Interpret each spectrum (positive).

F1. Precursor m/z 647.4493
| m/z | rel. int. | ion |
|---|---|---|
| 195.0653 | 6 | C10H11O4+ |
| 211.0601 | 27 | C10H11O5+ |
| 213.0761 | 38 | C10H13O5+ |
| 423.1956 | 6 | C20H32NaO8+ |
| 474.2967 | 5 |  |
| 475.3042 | 11 | C26H44NaO6+ |
| 535.3270 | 17 | C28H48NaO8+ |
| 536.3321 | 5 |  |
| 537.3342 | 6 |  |
| 587.4296 | 12 |  |
| 588.4297 | 7 |  |
| 589.4434 | 5 |  |
| 644.4803 | 5 |  |
| 647.4506 | 100 | C36H64NaO8+ (precursor) |
Interpretation: Likely formula C36H64O8 ([M+Na]+, ion C36H64NaO8+). tR 678 s.

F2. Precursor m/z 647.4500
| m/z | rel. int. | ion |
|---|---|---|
| 193.0451 | 4 | C8H10NaO4+ |
| 211.0599 | 31 | C10H11O5+ |
| 212.0635 | 5 |  |
| 213.0768 | 19 | C10H13O5+ |
| 363.1763 | 5 | C18H28NaO6+ |
| 423.1930 | 5 |  |
| 474.2924 | 11 |  |
| 475.3011 | 21 | C26H44NaO6+ |
| 476.3034 | 6 |  |
| 535.3237 | 19 | C28H48NaO8+ |
| 536.3251 | 6 |  |
| 587.4265 | 26 | C34H60NaO6+ (C2H4O2 lost) |
| 588.4354 | 6 |  |
| 647.4476 | 100 | C36H64NaO8+ (precursor) |
Interpretation: Tentative composition C36H64NaO8+. tR 679 s.

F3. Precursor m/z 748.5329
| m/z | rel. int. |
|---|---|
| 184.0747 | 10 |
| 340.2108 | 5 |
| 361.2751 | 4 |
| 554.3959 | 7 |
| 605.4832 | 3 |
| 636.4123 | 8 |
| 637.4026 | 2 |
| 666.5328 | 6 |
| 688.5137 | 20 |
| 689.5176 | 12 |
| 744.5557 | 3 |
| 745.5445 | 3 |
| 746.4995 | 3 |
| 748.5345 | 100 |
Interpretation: Precursor loses C2H4O2 to 688.5137. Formula candidates: C43H74NO9+, score 0.13. tR 662 s.

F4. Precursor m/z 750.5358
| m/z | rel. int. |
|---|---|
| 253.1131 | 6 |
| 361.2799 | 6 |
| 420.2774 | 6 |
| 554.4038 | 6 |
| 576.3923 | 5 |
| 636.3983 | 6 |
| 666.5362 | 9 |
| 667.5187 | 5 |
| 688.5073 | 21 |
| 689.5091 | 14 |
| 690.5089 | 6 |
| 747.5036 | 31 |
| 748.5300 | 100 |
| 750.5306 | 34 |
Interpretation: Tentative composition C43H77NO7P+. A better scan would help confirm this. tR 675 s.

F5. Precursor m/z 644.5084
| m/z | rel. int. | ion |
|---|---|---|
| 167.0705 | 8 | C9H11O3+ |
| 169.0837 | 3 |  |
| 181.0492 | 3 |  |
| 183.0681 | 2 |  |
| 185.0783 | 5 |  |
| 193.0507 | 6 | C10H9O4+ |
| 195.0675 | 8 |  |
| 211.0609 | 7 | C10H11O5+ |
| 213.0757 | 100 | C10H13O5+ |
| 214.0785 | 10 |  |
| 229.0730 | 6 |  |
| 253.0717 | 7 | C12H13O6+ |
| 325.2010 | 3 |  |
| 535.3227 | 5 |  |
Interpretation: Likely formula C36H66O8 ([M+NH4]+, ion C36H70NO8+). tR 671 s.

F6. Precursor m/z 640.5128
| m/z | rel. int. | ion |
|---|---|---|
| 99.0841 | 8 |  |
| 129.0701 | 8 | C10H9+ |
| 138.0578 | 8 |  |
| 156.0611 | 13 |  |
| 185.0452 | 10 | C8H9O5+ |
| 202.0765 | 8 |  |
| 283.2734 | 11 |  |
| 293.1727 | 12 | C17H25O4+ |
| 294.1704 | 10 | C16H24NO4+ |
| 296.1848 | 100 | C16H26NO4+ |
| 297.1838 | 15 | C20H25O2+ |
| 311.2923 | 13 | C20H39O2+ |
| 314.1957 | 26 | C16H28NO5+ |
| 426.3225 | 10 | C24H44NO5+ |
Interpretation: Tentative composition C37H70NO7+. tR 649 s.

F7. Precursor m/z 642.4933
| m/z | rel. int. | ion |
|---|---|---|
| 193.0486 | 57 | C10H9O4+ |
| 193.1169 | 9 |  |
| 197.1178 | 8 | C11H17O3+ |
| 211.0617 | 100 |  |
| 212.0648 | 12 |  |
| 229.0705 | 61 | C10H13O6+ |
| 230.0767 | 10 |  |
| 264.2661 | 11 | C18H34N+ |
| 279.1942 | 8 | C17H27O3+ |
| 311.2863 | 16 |  |
| 341.1946 | 13 | C18H29O6+ |
| 363.2472 | 9 |  |
| 453.3127 | 9 |  |
| 639.6017 | 11 |  |
Interpretation: Tentative composition C36H68NO8+. This spectrum alone may not be enough to confirm it. tR 664 s.

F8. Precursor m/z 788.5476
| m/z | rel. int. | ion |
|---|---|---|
| 86.0953 | 4 |  |
| 125.0003 | 4 |  |
| 184.0728 | 100 | C5H15NO4P+ |
| 185.0755 | 12 |  |
| 186.0751 | 6 |  |
| 705.5427 | 6 |  |
| 727.5239 | 11 | C41H76O8P+ (CH3NO2 lost) |
| 727.6118 | 3 |  |
| 728.5220 | 10 | C40H75NO8P+ (C2H4O2 lost) |
| 729.5418 | 3 |  |
| 785.1714 | 3 |  |
| 785.5918 | 5 |  |
| 786.5894 | 10 |  |
| 788.5504 | 35 | C42H79NO10P+ (precursor) |
Interpretation: A weak lead: PC 34:3;O2, C42H78NO10P, [M+H]+. tR 646 s.

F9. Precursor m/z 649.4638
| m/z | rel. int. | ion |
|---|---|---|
| 139.0750 | 2 | C8H11O2+ |
| 185.0834 | 3 |  |
| 195.0646 | 2 | C10H11O4+ |
| 211.0596 | 2 | C10H11O5+ |
| 213.0758 | 16 | C10H13O5+ |
| 214.0788 | 2 |  |
| 229.0673 | 2 | C8H14NaO6+ |
| 425.2137 | 5 | C20H34NaO8+ |
| 535.3209 | 5 | C28H48NaO8+ |
| 537.3355 | 21 | C28H50NaO8+ |
| 538.3400 | 5 |  |
| 589.4420 | 5 | C34H62NaO6+ (C2H4O2 lost) |
| 647.4484 | 24 |  |
| 649.4639 | 100 | C36H66NaO8+ (precursor) |
Interpretation: Tentative composition C36H66NaO8+. Another ion of the same compound would help confirm this. tR 671 s.

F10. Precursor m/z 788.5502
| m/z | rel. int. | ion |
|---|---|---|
| 158.9960 | 2 |  |
| 184.0730 | 100 | C5H15NO4P+ |
| 185.0746 | 4 |  |
| 225.1445 | 3 |  |
| 249.1094 | 2 |  |
| 343.1777 | 2 |  |
| 437.1292 | 3 |  |
| 522.3471 | 2 |  |
| 706.5289 | 3 |  |
| 727.5181 | 9 |  |
| 728.5106 | 3 |  |
| 785.5830 | 3 |  |
| 786.6101 | 5 |  |
| 788.5430 | 18 | C42H79NO10P+ (precursor) |
Interpretation: A weak lead: PC 34:3;O2, C42H78NO10P, [M+H]+. A better scan would help confirm this. tR 655 s.

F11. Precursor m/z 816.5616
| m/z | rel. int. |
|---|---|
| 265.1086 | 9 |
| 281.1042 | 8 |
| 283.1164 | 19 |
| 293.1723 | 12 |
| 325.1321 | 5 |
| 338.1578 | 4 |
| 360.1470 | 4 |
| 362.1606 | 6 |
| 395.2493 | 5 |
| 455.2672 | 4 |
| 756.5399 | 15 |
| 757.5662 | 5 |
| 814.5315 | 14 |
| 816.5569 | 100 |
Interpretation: Precursor loses C2H4O2 to 756.5399. tR 653 s.

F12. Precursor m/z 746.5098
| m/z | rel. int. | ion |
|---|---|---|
| 164.0070 | 12 |  |
| 184.0746 | 100 | C12H10NO+ |
| 185.0798 | 10 |  |
| 186.0780 | 4 |  |
| 311.1152 | 4 |  |
| 361.2742 | 11 | C23H37O3+ |
| 573.5027 | 4 |  |
| 603.5292 | 4 |  |
| 605.4897 | 9 |  |
| 703.4739 | 7 | C41H68O7P+ (C2H5N lost) |
| 704.4719 | 5 |  |
| 744.5229 | 7 |  |
| 744.5827 | 5 |  |
| 746.5027 | 9 | C43H73NO7P+ (precursor) |
Interpretation: Tentative composition C43H73NO7P+. Likely class: Glycerophospholipids. tR 646 s.

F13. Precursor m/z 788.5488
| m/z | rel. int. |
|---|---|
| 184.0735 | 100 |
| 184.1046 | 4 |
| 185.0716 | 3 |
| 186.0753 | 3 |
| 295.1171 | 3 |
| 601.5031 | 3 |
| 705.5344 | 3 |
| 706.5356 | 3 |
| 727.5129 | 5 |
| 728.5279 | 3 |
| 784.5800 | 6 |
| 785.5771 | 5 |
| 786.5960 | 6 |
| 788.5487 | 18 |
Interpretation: A weak lead: PC 34:3;O2, C42H78NO10P, [M+H]+. tR 653 s.

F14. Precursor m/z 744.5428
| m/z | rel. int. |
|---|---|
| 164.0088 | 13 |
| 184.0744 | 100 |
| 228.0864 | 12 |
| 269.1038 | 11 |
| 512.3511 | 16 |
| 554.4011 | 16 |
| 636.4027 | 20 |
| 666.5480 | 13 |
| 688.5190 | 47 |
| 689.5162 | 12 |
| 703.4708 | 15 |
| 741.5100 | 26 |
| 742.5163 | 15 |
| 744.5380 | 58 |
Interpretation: Formula candidates: C44H74NO8+, score 0.09. tR 663 s.

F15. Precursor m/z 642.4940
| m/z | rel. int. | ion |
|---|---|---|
| 149.0616 | 18 |  |
| 165.0521 | 13 |  |
| 181.0495 | 7 | C9H9O4+ |
| 193.0492 | 41 | C10H9O4+ |
| 207.0683 | 6 |  |
| 211.0603 | 84 | C10H11O5+ |
| 212.0613 | 9 |  |
| 229.0698 | 100 | C10H13O6+ |
| 230.0737 | 8 |  |
| 296.1842 | 8 | C16H26NO4+ |
| 314.1958 | 7 | C16H28NO5+ |
| 325.2023 | 7 |  |
| 341.1914 | 8 |  |
| 426.3148 | 9 |  |
Interpretation: Tentative composition C36H68NO8+. tR 666 s.
Candidates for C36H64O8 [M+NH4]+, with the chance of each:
- CC(C)CCCCCCCCCCOC(=O)C1CC(C(=O)O)C(C(=O)O)CC1C(=O)OCCCCCCCCCCC(C)C: 0.11
- something else: 0.89

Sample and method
Organism: Homo sapiens
Mass spectrometer: maXis
Sample metadata: material: sputum; clinical group: cystic fibrosis; method: Bruker maXis Impact II, C18 reversed-phase LC-MS/MS; extract: ethyl acetate and methanol
Data set: Longitudinal CF Sputum Samples
